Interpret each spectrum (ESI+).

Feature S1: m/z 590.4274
peak(87.040, 52); peak(89.059, 401); peak(121.060, 88); peak(127.037, 54); peak(133.085, 273); peak(134.084, 46); peak(149.099, 41); peak(165.091, 109) = C10H13O2+; peak(177.112, 182); peak(209.117, 65) = C12H17O3+; peak(221.136, 109); peak(227.130, 61); peak(232.094, 42); peak(243.120, 53) = C12H19O5+; peak(247.204, 298) = C17H27O+; peak(248.207, 124); peak(265.161, 47); peak(291.228, 231); peak(297.167, 48) = C16H25O5+; peak(335.264, 79); peak(447.264, 113); peak(485.340, 38); peak(509.272, 133); peak(529.378, 67); peak(573.400, 508) = C31H57O9+ (NH3 lost); peak(574.401, 255); peak(575.394, 38); peak(590.430, 999) = C31H60NO9+ (precursor)
Interpretation: Ion C31H60NO9+, likely [M+NH4]+ of C31H56O9; structure open. RT 8.2 min.
Structure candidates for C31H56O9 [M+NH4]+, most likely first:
- CCCCCCC(C)(C)c1ccc(OCCOCCOCCOCCOCCOCCOCCOCCO)cc1, p=0.19
- CCCCCCCCCc1ccc(OCCOCCOCCOCCOCCOCCOCCOCCO)cc1, p=0.18
- not listed, p=0.63

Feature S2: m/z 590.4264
peak(89.056, 124); peak(121.066, 92) = C8H9O+; peak(122.065, 59); peak(133.085, 312); peak(135.079, 67) = C9H11O+; peak(147.080, 219) = C10H11O+; peak(156.073, 64); peak(163.112, 44) = C11H15O+; peak(165.086, 161); peak(167.109, 73); peak(171.066, 63); peak(177.110, 129); peak(199.094, 41) = C10H15O4+; peak(209.116, 85) = C12H17O3+; peak(218.072, 62); peak(247.203, 221); peak(248.211, 134); peak(259.112, 61) = C19H15O+; peak(273.219, 41) = C19H29O+; peak(291.232, 107) = C19H31O2+ from *CCOCCOc1ccc(CCCCCCCCC)cc1; peak(331.172, 75) = C16H27O7+; peak(335.262, 86); peak(447.260, 97) = C22H39O9+ from *c1ccc(OCCOCCOCCOCCOCCOCCOCCOCCO)cc1; peak(509.276, 58); peak(573.397, 594) = C31H57O9+ (NH3 lost); peak(574.412, 232); peak(575.404, 115); peak(590.428, 999) = C31H60NO9+ (precursor)
Interpretation: [M+NH4]+ of C31H56O9, probably CCCCCCCCCc1ccc(OCCOCCOCCOCCOCCOCCOCCOCCO)cc1. Class: Phenol ethers. RT 8.2 min.
Structure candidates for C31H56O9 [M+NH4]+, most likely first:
- CCCCCCCCCc1ccc(OCCOCCOCCOCCOCCOCCOCCOCCO)cc1, p=0.71
- not listed, p=0.29

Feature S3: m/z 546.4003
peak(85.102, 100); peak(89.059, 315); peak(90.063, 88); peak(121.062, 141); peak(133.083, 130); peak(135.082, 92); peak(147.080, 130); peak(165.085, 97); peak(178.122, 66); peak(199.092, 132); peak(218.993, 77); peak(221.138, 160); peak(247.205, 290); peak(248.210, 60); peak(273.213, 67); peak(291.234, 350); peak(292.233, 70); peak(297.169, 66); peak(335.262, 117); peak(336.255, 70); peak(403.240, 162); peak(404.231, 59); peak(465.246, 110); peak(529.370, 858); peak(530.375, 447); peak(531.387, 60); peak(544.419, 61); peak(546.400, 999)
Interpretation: Best ion formula, uncertain: C29H56NO8+. A better scan would help confirm this. RT 8.2 min.

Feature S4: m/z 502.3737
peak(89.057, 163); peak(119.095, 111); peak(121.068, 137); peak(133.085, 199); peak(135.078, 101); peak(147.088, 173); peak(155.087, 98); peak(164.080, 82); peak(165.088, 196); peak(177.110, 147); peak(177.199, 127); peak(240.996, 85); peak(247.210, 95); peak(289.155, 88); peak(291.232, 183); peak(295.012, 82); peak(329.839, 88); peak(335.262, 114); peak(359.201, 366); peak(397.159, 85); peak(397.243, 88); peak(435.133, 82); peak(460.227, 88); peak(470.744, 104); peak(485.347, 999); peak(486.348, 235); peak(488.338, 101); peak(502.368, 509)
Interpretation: Best ion formula, uncertain: C27H52NO7+. RT 8.2 min.

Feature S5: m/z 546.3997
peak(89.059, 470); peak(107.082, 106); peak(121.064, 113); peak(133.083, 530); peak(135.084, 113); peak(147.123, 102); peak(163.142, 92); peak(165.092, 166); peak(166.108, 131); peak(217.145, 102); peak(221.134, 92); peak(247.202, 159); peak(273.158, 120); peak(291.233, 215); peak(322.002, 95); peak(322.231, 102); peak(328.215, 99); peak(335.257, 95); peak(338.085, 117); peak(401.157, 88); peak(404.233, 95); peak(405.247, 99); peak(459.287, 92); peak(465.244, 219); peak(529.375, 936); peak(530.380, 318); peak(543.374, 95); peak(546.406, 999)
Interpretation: Low-mass fragments fit 163.142 C7H19N2O2+, 147.123 C5H15N4O+, 89.059 C4H9O2+. Often a marker: 89.059 (polyethylene glycol unit); isomers are possible. No formula scored well. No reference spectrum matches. RT 8.2 min.

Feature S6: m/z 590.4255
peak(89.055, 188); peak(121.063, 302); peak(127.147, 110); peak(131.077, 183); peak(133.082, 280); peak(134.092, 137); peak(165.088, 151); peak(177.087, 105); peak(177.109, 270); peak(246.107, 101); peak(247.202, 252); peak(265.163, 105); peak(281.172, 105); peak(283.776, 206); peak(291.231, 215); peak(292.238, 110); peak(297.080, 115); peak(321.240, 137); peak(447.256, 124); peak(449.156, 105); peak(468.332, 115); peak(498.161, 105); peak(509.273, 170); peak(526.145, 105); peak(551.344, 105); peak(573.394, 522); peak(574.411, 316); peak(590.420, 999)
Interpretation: Ion C31H60NO9+, likely [M+NH4]+ of C31H56O9; structure open. RT 8.2 min.

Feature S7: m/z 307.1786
peak(85.101, 33) = C6H13+; peak(115.061, 48); peak(132.086, 26); peak(134.092, 34); peak(146.107, 110); peak(147.052, 120); peak(161.132, 799) = C12H17+; peak(162.137, 180); peak(214.079, 39); peak(243.009, 37); peak(249.066, 28); peak(287.241, 33); peak(307.179, 999) = C20H23N2O+ (precursor)
Interpretation: Composition C20H23N2O+; not identified further. A better scan would help confirm this. RT 8.2 min.

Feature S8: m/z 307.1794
peak(131.083, 24); peak(146.108, 22); peak(147.055, 104) = C8H7N2O+; peak(148.058, 19); peak(161.131, 461) = C12H17+; peak(162.134, 32); peak(217.124, 26); peak(307.180, 999) = C20H23N2O+ (precursor)
Interpretation: Composition C20H23N2O+; not identified further. A better scan would help confirm this. RT 8.2 min.

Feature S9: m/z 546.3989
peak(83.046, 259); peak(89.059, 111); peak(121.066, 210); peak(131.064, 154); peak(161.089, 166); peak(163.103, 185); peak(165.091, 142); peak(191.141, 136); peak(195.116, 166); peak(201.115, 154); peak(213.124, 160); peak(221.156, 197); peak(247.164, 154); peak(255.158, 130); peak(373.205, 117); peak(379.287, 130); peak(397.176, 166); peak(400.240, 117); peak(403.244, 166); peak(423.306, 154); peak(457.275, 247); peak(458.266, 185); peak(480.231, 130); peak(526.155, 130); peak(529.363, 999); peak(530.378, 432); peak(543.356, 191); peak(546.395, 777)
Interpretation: Best ion formula, uncertain: C29H56NO8+. A better scan would help confirm this. RT 8.2 min.

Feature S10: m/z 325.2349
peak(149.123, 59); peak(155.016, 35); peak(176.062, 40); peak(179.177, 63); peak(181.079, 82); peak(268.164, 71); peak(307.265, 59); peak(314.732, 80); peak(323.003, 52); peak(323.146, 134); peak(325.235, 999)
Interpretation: Composition C17H34NaO4+; not identified further. Another ion of the same compound would help confirm this. RT 8.2 min.

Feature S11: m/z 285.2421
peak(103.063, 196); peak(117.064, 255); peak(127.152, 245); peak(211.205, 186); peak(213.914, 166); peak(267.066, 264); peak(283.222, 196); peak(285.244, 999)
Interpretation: Composition C17H33O3+; not identified further. Another ion of the same compound would help confirm this. RT 8.2 min.

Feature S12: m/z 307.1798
peak(105.069, 32) = C8H9+; peak(131.082, 23); peak(146.110, 33); peak(147.055, 132) = C8H7N2O+; peak(161.131, 684) = C12H17+; peak(162.133, 60); peak(307.180, 999) = C20H23N2O+ (precursor)
Interpretation: Composition C20H23N2O+; not identified further. Class: Diazanaphthalenes. A better scan would help confirm this. RT 8.2 min.

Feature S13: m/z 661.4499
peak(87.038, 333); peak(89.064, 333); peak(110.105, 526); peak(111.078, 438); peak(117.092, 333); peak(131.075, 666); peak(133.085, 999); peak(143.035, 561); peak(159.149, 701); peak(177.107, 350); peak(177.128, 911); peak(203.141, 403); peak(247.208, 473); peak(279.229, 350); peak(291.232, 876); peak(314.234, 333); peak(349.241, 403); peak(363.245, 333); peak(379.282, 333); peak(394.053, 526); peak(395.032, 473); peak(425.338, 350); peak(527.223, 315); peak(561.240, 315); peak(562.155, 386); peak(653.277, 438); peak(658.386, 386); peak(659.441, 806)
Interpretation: Best ion formula, uncertain: C35H65O11+. Much of the strong signal is not assigned to this ion. RT 8.3 min.

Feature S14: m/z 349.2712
peak(85.066, 47); peak(148.121, 35); peak(162.141, 33); peak(177.160, 37); peak(179.143, 391) = C12H19O+; peak(180.144, 153); peak(245.121, 36); peak(288.901, 42); peak(301.176, 36); peak(305.272, 47); peak(331.256, 37); peak(342.191, 39); peak(347.263, 23); peak(349.275, 999) = C22H37O3+ (precursor)
Interpretation: Composition C22H37O3+; not identified further. A better scan would help confirm this. RT 8.3 min.
Structure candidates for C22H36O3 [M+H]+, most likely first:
- Anacardic acid, CCCCCCCCCCCCCCCc1cccc(O)c1C(=O)O, p=0.06
- CCCC=Cc1oc(CCCCCCCCCCC(=O)O)c(C)c1C, p=0.05
- 13-(5-pentylfuran-2-yl)tridec-8-enoic acid, CCCCCc1ccc(CCCCC=CCCCCCCC(=O)O)o1, p=0.04
- 12,15-Epoxy-13,14-dimethyleicosa-10,12,14-trienoic acid, CCCCCc1oc(C=CCCCCCCCCC(=O)O)c(C)c1C, p=0.03
- not listed, p=0.82

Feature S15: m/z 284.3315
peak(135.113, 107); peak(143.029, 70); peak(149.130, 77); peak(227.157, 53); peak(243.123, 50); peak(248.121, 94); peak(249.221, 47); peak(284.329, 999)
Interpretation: Best ion formula, uncertain: C19H42N+. RT 8.3 min.

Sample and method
Organism: Citrus sinensis
MS platform: maXis 4G
Material: leaf
Extract: ethanol
Strain: Valencia orange
Title: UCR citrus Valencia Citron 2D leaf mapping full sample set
